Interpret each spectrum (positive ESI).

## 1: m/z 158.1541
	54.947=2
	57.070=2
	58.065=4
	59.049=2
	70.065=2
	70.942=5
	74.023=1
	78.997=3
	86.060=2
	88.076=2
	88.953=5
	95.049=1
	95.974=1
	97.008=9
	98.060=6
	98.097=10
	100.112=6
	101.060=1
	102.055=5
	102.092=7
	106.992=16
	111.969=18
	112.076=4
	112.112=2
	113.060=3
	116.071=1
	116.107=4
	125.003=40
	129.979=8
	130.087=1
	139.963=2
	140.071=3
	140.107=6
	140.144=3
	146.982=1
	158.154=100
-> Likely formula C9H19NO ([M+H]+, ion C9H20NO+). RT = 2.1 min

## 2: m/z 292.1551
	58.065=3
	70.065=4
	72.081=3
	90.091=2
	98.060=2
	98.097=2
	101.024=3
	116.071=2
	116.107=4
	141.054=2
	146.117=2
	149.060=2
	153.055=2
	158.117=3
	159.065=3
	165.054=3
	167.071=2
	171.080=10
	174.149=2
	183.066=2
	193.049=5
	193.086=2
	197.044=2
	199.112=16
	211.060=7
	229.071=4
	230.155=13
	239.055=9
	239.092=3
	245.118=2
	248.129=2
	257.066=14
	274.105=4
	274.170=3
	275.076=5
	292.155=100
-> Likely formula C16H21NO4 ([M+H]+, ion C16H22NO4+). Confidence 0.81. RT = 2.2 min.
Annotated peaks: 58.065 = C3H8N+; 70.065 = C4H8N+; 72.081 = C4H10N+; 90.091 = C4H12NO+; 98.060 = C5H8NO+; 98.097 = C6H12N+; 101.024 = C4H5O3+; 116.071 = C5H10NO2+; 116.107 = C6H14NO+; 141.054 = C7H9O3+; 146.117 = C7H16NO2+; 149.060 = C9H9O2+; 153.055 = C8H9O3+; 158.117 = C8H16NO2+; 159.065 = C7H11O4+; 165.054 = C9H9O3+; 167.071 = C9H11O3+; 171.080 = C12H11O+; 183.066 = C9H11O4+; 193.049 = C10H9O4+ (loss of C6H13N); 193.086 = C11H13O3+ (loss of C5H9NO); 199.112 = C14H15O+ (loss of C2H7NO3); 230.155 = C15H20NO+ (loss of CH2O3); 245.118 = C15H17O3+ (loss of CH5NO); 248.129 = C14H18NO3+ (loss of C2H4O); 292.155 = precursor

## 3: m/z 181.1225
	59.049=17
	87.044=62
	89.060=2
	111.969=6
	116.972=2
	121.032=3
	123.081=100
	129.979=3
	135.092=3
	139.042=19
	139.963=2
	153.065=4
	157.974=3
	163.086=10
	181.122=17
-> Likely formula C11H16O2 ([M+H]+, ion C11H17O2+). Confidence 0.83. RT = 2.2 min.
Annotated peaks: 59.049 = C3H7O+; 87.044 = C4H7O2+ (loss of C7H10); 123.081 = C8H11O+ (loss of C3H6O); 181.122 = precursor

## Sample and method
Study organism: Cyanobacteria
Mass spectrometer: Q Exactive
Study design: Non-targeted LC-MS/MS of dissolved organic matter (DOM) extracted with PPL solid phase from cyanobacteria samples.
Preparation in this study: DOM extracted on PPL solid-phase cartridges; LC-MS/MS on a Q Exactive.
Material: dissolved organic matter PPL extract
Extract: PPL solid phase extraction
Dataset: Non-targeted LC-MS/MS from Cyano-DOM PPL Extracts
